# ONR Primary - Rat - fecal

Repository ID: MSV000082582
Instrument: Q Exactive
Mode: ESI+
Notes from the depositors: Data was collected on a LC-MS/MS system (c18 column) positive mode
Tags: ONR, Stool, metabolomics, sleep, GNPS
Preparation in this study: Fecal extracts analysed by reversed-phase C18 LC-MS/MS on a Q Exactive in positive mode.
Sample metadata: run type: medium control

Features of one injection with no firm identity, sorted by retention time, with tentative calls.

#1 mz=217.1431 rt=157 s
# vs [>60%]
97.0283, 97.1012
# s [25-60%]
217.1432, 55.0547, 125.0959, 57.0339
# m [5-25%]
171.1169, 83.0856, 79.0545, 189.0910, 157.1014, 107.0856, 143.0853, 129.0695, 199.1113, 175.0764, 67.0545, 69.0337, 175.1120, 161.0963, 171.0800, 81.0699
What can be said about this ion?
A weak lead: MG 8:0;O, C11H22O5, [M+H-H2O]+. Confidence 0.74.
Peak assignments: 217.1432: C11H21O4+ precursor | 129.0695: C10H9+ (loss of CH12O4) | 125.0959: C8H13O+ (loss of C3H8O3) | 107.0856: C8H11+ | 97.1012: C7H13+ | 97.0283: C5H5O2+ | 83.0856: C6H11+ | 81.0699: C6H9+ | 79.0545: C6H7+ | 69.0337: C4H5O+ | 67.0545: C5H7+ | 57.0339: C3H5O+ | 55.0547: C4H7+

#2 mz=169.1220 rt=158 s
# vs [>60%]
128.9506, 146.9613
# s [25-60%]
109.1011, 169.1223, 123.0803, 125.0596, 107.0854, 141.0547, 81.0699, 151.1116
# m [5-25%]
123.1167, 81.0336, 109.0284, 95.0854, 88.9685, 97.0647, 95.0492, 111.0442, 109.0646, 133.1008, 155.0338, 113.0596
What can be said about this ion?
Ion C10H17O2+, likely [M+H]+ of C10H16O2; structure open. Confidence 0.94.
Peak assignments: 169.1223: C10H17O2+ precursor | 151.1116: C10H15O+ (loss of H2O) | 133.1008: C10H13+ (loss of 2 H2O) | 125.0596: C7H9O2+ (loss of C3H8) | 123.1167: C9H15+ (loss of CH2O2) | 123.0803: C8H11O+ (loss of C2H6O) | 113.0596: C6H9O2+ (loss of C4H8) | 111.0442: C6H7O2+ (loss of C4H10) | 109.1011: C8H13+ (loss of C2H4O2) | 109.0646: C7H9O+ (loss of C3H8O) | 107.0854: C8H11+ (loss of C2H6O2) | 97.0647: C6H9O+ (loss of C4H8O) | 95.0854: C7H11+ (loss of C3H6O2) | 95.0492: C6H7O+ (loss of C4H10O) | 81.0699: C6H9+ (loss of C4H8O2) | 81.0336: C5H5O+ (loss of C5H12O)

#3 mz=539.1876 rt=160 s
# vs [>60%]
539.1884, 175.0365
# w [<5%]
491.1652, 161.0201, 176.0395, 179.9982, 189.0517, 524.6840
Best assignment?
Ion formula probably C27H32NaO10+. Confidence 0.67.
Peak assignments: 539.1884: C27H32NaO10+ precursor | 175.0365: C8H8NaO3+
Structure candidates for C27H32O10 [M+Na]+, most likely first: 0.29 COc1cc(C(O)C(CO)Oc2ccc(C(O)C(CO)c3ccc(O)c(OC)c3)cc2OC)ccc1O | 0.71 none of these

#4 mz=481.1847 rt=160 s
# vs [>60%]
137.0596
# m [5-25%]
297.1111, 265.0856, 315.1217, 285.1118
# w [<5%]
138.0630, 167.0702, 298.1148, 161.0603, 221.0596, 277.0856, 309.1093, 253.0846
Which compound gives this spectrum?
Ion formula probably C27H29O8+. Confidence 0.86.
Peak assignments: 315.1217: C18H19O5+ | 297.1111: C18H17O4+ | 285.1118: C17H17O4+ | 265.0856: C17H13O3+ | 137.0596: C8H9O2+

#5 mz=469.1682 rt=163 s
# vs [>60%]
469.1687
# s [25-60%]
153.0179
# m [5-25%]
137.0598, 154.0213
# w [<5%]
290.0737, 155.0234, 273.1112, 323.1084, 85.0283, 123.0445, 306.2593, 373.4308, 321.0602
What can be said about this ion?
Fragments with one fitting formula: 137.0598 C8H9O2+, 123.0445 C7H7O2+, 85.0283 C4H5O2+. Formula: undetermined. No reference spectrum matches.

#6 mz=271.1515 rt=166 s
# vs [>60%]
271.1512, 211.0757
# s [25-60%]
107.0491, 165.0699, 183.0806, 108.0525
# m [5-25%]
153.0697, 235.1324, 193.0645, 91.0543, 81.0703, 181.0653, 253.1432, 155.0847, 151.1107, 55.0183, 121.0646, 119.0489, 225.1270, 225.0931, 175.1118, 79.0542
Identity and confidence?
Fragments with one fitting formula: 91.0543 C7H7+, 81.0703 C6H9+, 79.0542 C6H7+, 55.0183 C3H3O+. Formula: undetermined. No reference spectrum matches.

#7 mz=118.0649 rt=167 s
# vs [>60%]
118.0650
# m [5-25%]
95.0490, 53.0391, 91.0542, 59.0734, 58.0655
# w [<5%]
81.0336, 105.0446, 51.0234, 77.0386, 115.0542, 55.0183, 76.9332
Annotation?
Composition C8H8N+; not identified further.

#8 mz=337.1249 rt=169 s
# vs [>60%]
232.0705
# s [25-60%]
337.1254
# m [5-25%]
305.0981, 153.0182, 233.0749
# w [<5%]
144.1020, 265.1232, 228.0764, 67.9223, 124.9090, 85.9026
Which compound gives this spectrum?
Ion C15H22NaO7+, likely [M+Na]+ of C15H22O7; structure open. Confidence 0.85.
Peak assignments: 337.1254: C15H22NaO7+ precursor | 232.0705: C11H13NaO4+• | 153.0182: C7H5O4+
Structure candidates for C15H22O7 [M+Na]+, most likely first: 0.18 COc1cc(C=CCO)cc(OC)c1OC(CO)C(O)CO (in silico) | 0.82 none of these

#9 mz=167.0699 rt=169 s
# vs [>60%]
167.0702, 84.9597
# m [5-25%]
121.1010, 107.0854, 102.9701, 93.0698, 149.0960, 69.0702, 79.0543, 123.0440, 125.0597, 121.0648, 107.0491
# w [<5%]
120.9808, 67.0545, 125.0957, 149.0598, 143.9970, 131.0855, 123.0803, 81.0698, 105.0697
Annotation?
Composition C9H11O3+; not identified further.

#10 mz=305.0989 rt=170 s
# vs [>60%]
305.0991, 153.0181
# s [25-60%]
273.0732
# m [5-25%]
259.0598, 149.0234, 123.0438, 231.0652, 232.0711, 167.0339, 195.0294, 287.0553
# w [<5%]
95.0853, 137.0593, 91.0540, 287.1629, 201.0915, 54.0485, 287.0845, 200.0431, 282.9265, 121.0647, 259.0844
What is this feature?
Ion formula probably C14H18NaO6+. This scan alone may not settle the call. Confidence 0.88.
Peak assignments: 305.0991: C14H18NaO6+ precursor | 273.0732: C13H14NaO5+ (loss of CH4O) | 231.0652: C13H11O4+ (loss of CH7NaO2) | 201.0915: C13H13O2+ | 195.0294: C9H7O5+ | 167.0339: C8H7O4+ | 153.0181: C7H5O4+ | 149.0234: C8H5O3+ | 137.0593: C8H9O2+ | 123.0438: C7H7O2+ | 121.0647: C8H9O+ | 95.0853: C7H11+ | 91.0540: C7H7+
Structure candidates for C14H18O6 [M+Na]+, most likely first: 0.10 methyl 2-(4-butanoyl-5-hydroxy-2-methoxyphenoxy)acetate, CCCC(=O)c1cc(OC)c(OCC(=O)OC)cc1O | 0.90 none of these

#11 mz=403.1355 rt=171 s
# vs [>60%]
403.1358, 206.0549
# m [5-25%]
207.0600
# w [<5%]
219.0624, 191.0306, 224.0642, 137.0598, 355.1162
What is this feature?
[M+Na]+ of C19H24O8; best candidate, uncertain: COc1cc(C(O)C(CO)Oc2c(OC)cc(CO)cc2OC)ccc1O. Class: Dibenzylbutane lignans. Confidence 0.57.
Peak assignments: 403.1358: C19H24NaO8+ precursor | 206.0549: C9H11NaO4+•
Structure candidates for C19H24O8 [M+Na]+, most likely first: 0.57 COc1cc(C(O)C(CO)Oc2c(OC)cc(CO)cc2OC)ccc1O | 0.43 none of these

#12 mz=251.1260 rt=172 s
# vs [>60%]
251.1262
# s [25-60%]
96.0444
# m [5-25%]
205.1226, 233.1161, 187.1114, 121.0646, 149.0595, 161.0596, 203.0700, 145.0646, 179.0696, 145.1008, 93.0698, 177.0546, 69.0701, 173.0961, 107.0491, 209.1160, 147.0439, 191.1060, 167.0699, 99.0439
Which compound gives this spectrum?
Neutral losses: H2O to 233.1161, C2H2O to 209.1160, C2H4O2 to 191.1060, CH2O2 + H2O to 187.1114. Fragments with one fitting formula: 145.1008 C11H13+, 121.0646 C8H9O+, 107.0491 C7H7O+, 99.0439 C5H7O2+, 93.0698 C7H9+, 69.0701 C5H9+. Formula: undetermined. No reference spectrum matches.

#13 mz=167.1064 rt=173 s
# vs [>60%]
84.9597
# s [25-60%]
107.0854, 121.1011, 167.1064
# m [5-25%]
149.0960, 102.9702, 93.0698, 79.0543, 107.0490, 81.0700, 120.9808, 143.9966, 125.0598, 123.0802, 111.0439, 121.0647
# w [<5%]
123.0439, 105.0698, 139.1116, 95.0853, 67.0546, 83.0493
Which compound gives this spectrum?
Composition C10H15O2+; not identified further. Confidence 1.00.
Peak assignments: 167.1064: C10H15O2+ precursor | 149.0960: C10H13O+ (loss of H2O) | 139.1116: C9H15O+ (loss of CO) | 125.0598: C7H9O2+ (loss of C3H6) | 123.0802: C8H11O+ (loss of C2H4O) | 123.0439: C7H7O2+ (loss of C3H8) | 121.1011: C9H13+ (loss of CH2O2) | 121.0647: C8H9O+ (loss of C2H6O) | 111.0439: C6H7O2+ (loss of C4H8) | 107.0854: C8H11+ (loss of C2H4O2) | 107.0490: C7H7O+ (loss of C3H8O) | 105.0698: C8H9+ (loss of C2H6O2) | 95.0853: C7H11+ (loss of C3H4O2) | 93.0698: C7H9+ (loss of C3H6O2) | 83.0493: C5H7O+ (loss of C5H8O) | 81.0700: C6H9+ (loss of C4H6O2) | 79.0543: C6H7+ (loss of C4H8O2) | 67.0546: C5H7+

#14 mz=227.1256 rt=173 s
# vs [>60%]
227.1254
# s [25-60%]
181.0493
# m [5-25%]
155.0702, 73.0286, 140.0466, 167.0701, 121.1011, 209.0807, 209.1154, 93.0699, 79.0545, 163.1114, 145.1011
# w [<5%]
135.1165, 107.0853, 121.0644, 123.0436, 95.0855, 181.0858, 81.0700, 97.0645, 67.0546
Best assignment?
Neutral losses: H2O to 209.1154. Fragments with one fitting formula: 163.1114 C11H15O+, 155.0702 C8H11O3+, 135.1165 C10H15+, 123.0436 C7H7O2+, 121.0644 C8H9O+, 107.0853 C8H11+, 97.0645 C6H9O+, 73.0286 C3H5O2+. Formula: undetermined. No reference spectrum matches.

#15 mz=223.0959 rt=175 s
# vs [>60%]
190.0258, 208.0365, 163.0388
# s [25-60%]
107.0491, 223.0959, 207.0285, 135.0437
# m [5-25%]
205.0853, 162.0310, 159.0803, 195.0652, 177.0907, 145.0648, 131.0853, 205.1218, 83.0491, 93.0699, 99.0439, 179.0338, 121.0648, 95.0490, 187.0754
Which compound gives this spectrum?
Ion C12H15O4+, likely [M+H]+ of C12H14O4; structure open. Confidence 0.93.
Peak assignments: 223.0959: C12H15O4+ precursor | 205.0853: C12H13O3+ (loss of H2O) | 195.0652: C10H11O4+ (loss of C2H4) | 187.0754: C12H11O2+ (loss of 2 H2O) | 179.0338: C9H7O4+ (loss of C3H8) | 177.0907: C11H13O2+ (loss of CH2O2) | 163.0388: C9H7O3+ (loss of C3H8O) | 162.0310: C9H6O3+• | 159.0803: C11H11O+ (loss of CH2O2 + H2O) | 145.0648: C10H9O+ (loss of C2H6O3) | 135.0437: C8H7O2+ (loss of C4H8O2) | 131.0853: C10H11+ (loss of C2H4O4) | 121.0648: C8H9O+ | 107.0491: C7H7O+ | 99.0439: C5H7O2+ | 95.0490: C6H7O+ | 93.0699: C7H9+ | 83.0491: C5H7O+
Structure candidates for C12H14O4 [M+H]+, most likely first: 0.09 3-[4-(2-carboxyethyl)phenyl]propanoic acid, O=C(O)CCc1ccc(CCC(=O)O)cc1 | 0.08 O=C(Cc1ccc(O)cc1)OCC=CCO (in silico) | 0.83 none of these

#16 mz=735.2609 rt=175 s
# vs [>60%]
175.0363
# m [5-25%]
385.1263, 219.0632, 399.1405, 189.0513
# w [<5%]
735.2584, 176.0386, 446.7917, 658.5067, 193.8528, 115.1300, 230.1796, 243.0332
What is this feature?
Ion formula probably C37H44NaO14+. Confidence 0.66.
Peak assignments: 735.2584: C37H44NaO14+ precursor | 399.1405: C20H24NaO7+ | 385.1263: C19H22NaO7+ | 219.0632: C10H12NaO4+ | 189.0513: C9H10NaO3+ | 175.0363: C8H8NaO3+
Structure candidates for C37H44O14 [M+Na]+, most likely first: 0.13 COc1cc(C(O)C(CO)Oc2ccc(C(O)C(CO)Oc3ccc(C(O)C(CO)c4ccc(O)c(OC)c4)cc3OC)cc2OC)ccc1O | 0.87 none of these

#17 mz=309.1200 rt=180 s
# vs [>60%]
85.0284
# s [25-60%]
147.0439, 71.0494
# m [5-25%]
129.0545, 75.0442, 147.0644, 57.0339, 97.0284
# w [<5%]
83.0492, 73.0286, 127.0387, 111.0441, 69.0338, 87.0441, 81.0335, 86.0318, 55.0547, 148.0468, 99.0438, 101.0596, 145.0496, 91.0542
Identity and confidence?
Fragments with one fitting formula: 129.0545 C6H9O3+, 97.0284 C5H5O2+, 85.0284 C4H5O2+, 75.0442 C3H7O2+, 71.0494 C4H7O+, 57.0339 C3H5O+. Formula: undetermined. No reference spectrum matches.

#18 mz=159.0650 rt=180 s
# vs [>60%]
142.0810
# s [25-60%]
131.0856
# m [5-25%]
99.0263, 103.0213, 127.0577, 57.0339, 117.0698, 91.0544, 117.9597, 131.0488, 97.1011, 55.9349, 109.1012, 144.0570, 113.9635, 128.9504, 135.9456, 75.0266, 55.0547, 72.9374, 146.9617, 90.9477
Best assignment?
Ion formula probably C7H11O4+.

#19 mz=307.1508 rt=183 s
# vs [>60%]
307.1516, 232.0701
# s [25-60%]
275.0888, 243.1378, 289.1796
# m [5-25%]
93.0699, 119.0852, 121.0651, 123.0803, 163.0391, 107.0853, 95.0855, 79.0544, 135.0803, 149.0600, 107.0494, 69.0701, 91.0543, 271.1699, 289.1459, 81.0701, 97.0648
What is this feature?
Ion formula probably C15H24NaO5+. Confidence 0.57.
Peak assignments: 307.1516: C15H24NaO5+ precursor | 163.0391: C9H7O3+ | 149.0600: C9H9O2+ | 135.0803: C9H11O+ | 123.0803: C8H11O+ | 121.0651: C8H9O+ | 119.0852: C9H11+ | 107.0853: C8H11+ | 107.0494: C7H7O+ | 97.0648: C6H9O+ | 95.0855: C7H11+ | 93.0699: C7H9+ | 91.0543: C7H7+ | 81.0701: C6H9+ | 79.0544: C6H7+ | 69.0701: C5H9+

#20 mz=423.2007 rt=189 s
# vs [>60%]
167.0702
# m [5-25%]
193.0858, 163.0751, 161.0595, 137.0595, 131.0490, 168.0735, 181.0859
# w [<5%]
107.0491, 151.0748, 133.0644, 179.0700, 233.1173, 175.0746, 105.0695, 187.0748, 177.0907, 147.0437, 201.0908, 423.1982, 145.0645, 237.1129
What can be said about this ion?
[M+H]+ of C22H30O8; best candidate, uncertain: 5,5'-Dimethoxysecoisolariciresinol, COc1cc(CC(CO)C(CO)Cc2cc(OC)c(O)c(OC)c2)cc(OC)c1O. Class: Dibenzylbutane lignans. Confidence 0.56.
Peak assignments: 423.1982: C22H31O8+ precursor | 193.0858: C11H13O3+ | 181.0859: C10H13O3+ | 167.0702: C9H11O3+ | 163.0751: C10H11O2+ | 161.0595: C10H9O2+ | 151.0748: C9H11O2+ | 137.0595: C8H9O2+ | 131.0490: C9H7O+ | 107.0491: C7H7O+
Structure candidates for C22H30O8 [M+H]+, most likely first: 0.56 5,5'-Dimethoxysecoisolariciresinol, COc1cc(CC(CO)C(CO)Cc2cc(OC)c(O)c(OC)c2)cc(OC)c1O | 0.04 COc1cc(CC(O)C(O)CC(O)CCc2cc(OC)c(O)c(OC)c2)ccc1O | 0.40 none of these

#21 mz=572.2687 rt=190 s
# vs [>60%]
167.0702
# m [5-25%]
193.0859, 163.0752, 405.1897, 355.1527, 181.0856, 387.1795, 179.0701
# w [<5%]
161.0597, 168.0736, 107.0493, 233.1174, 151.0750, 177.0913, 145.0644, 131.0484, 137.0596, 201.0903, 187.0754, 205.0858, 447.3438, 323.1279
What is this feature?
Tentatively Ssioriside, COc1cc(CC(CO)C(COC2OCC(O)C(O)C2O)Cc2cc(OC)c(O)c(OC)c2)cc(OC)c1O or a related isomer (C27H38O12, [M+NH4]+). Class: Lignan glycosides. Confidence 0.69.
Peak assignments: 405.1897: C22H29O7+ | 233.1174: C14H17O3+ | 193.0859: C11H13O3+ | 181.0856: C10H13O3+ | 179.0701: C10H11O3+ | 167.0702: C9H11O3+ | 163.0752: C10H11O2+ | 161.0597: C10H9O2+ | 107.0493: C7H7O+
Structure candidates for C27H38O12 [M+NH4]+, most likely first: 0.69 Ssioriside, COc1cc(CC(CO)C(COC2OCC(O)C(O)C2O)Cc2cc(OC)c(O)c(OC)c2)cc(OC)c1O | 0.31 none of these

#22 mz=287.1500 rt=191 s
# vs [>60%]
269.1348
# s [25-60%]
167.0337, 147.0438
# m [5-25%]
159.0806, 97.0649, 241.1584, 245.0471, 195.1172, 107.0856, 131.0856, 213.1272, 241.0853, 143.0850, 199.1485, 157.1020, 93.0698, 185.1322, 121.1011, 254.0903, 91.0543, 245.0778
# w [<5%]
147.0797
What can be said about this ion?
Fragments with one fitting formula: 143.0850 C11H11+, 131.0856 C10H11+, 121.1011 C9H13+, 107.0856 C8H11+, 97.0649 C6H9O+, 93.0698 C7H9+, 91.0543 C7H7+. Formula: undetermined. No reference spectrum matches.
